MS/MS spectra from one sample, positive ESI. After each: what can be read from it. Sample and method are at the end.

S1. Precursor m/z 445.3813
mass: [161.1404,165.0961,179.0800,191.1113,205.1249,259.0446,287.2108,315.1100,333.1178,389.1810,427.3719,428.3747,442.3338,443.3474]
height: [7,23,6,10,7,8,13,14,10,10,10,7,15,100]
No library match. No formula scored well. Precursor loses H2O to 427.3719. Fragments with one fitting formula: 161.1404 C6H17N4O+. Retention time: 8.3 min.

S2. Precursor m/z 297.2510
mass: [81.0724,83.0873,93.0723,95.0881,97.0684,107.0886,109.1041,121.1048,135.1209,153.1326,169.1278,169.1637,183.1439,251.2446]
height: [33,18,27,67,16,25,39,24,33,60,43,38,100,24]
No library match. No formula scored well. Precursor loses CH2O2 to 251.2446. Fragments with one fitting formula: 83.0873 C6H11+. Retention time: 7.0 min.

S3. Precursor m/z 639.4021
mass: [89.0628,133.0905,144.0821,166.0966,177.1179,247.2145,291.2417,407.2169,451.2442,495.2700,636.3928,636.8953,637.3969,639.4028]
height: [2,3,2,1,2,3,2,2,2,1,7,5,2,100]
Tentative composition C33H60NaO10+. Another ion of the same compound would help confirm this. Retention time: 7.0 min.

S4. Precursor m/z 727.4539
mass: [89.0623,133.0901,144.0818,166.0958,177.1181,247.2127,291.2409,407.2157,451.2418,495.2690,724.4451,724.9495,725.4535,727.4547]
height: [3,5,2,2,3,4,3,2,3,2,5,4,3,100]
Tentative composition C37H68NaO12+. Another ion of the same compound would help confirm this. Retention time: 6.9 min.

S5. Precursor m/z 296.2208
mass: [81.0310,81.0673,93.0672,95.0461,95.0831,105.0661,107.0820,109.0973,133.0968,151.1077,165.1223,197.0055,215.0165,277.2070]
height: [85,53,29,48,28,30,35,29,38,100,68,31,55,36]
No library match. No formula scored well. Retention time: 6.8 min.

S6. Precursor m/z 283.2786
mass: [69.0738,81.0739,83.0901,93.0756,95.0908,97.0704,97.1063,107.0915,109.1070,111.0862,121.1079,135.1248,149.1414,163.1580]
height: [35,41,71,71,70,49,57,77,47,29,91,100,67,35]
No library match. No formula scored well. Retention time: 7.2 min.

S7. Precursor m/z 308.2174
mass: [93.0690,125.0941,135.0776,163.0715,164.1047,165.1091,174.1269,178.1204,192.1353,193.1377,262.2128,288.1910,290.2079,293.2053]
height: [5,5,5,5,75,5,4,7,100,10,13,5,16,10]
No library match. No formula scored well. Precursor loses H2O to 290.2079, CH2O2 to 262.2128. Retention time: 6.3 min.

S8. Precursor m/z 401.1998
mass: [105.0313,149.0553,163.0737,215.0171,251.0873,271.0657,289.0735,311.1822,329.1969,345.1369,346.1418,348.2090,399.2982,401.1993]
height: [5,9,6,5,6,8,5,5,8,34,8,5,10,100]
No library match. No formula scored well. Precursor loses C4H8 to 345.1369. Retention time: 6.4 min.

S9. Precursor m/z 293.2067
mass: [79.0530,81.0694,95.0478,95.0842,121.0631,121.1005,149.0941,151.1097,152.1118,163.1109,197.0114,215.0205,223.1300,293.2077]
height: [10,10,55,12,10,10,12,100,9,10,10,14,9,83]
ion: [null,null,null,null,null,null,"C8H14NaO+ (C8H16O2 lost)","C8H16NaO+ (C8H14O2 lost)",null,"C9H16NaO+ (C7H14O2 lost)",null,null,"C11H20NaO3+ (C5H10 lost)","precursor"]
Tentative composition C16H30NaO3+. This scan alone may not settle the call. (p = 0.66). Retention time: 6.2 min.

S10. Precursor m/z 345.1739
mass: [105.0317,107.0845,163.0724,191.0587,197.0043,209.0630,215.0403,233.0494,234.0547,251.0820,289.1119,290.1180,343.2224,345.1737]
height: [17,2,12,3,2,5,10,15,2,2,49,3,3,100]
Tentative composition C20H25O5+. The call may need more than this one scan. Retention time: 6.4 min.

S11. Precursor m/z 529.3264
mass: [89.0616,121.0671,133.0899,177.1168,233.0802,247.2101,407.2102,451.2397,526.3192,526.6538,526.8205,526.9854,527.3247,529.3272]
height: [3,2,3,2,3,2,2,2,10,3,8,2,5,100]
Ion formula C26H51NaO7P+; adduct and structure open. Another ion of the same compound would help confirm this. Retention time: 7.0 min.

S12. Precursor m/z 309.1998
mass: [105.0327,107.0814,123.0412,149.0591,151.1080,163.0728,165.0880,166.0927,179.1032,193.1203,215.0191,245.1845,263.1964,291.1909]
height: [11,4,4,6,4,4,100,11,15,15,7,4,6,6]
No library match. Candidate ion formulas, none certain: C13H29N2O6+ 0.10. Retention time: 6.4 min.

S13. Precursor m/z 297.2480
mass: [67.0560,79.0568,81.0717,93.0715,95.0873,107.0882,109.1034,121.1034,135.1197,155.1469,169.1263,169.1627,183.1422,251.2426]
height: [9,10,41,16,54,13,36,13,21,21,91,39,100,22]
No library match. No formula scored well. Precursor loses CH2O2 to 251.2426. Fragments with one fitting formula: 95.0873 C7H11+, 93.0715 C7H9+, 81.0717 C6H9+, 67.0560 C5H7+. Retention time: 7.0 min.

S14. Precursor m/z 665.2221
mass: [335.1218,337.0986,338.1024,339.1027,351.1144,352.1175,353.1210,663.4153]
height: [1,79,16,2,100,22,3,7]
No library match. Candidate ion formulas, none certain: C35H37O13+ 0.14. Retention time: 6.4 min.

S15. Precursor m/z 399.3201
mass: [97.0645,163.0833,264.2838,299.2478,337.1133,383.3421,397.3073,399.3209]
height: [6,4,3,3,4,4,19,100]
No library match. Candidate ion formulas, none certain: C22H43N2O4+ 0.21. Retention time: 8.1 min.

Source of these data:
Organism or sample type: Homo sapiens
MS platform: impact
Study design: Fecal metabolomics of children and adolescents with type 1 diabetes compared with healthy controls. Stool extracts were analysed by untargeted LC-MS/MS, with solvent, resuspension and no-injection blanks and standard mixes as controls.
Clinical group: healthy
Material: feces
Method: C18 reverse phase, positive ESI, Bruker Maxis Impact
Extract: methanol-water (1:1)
Project: SEED Grants - - Fecal
Keywords: GNPS, SEED Grants, Metabolomics, Fecal
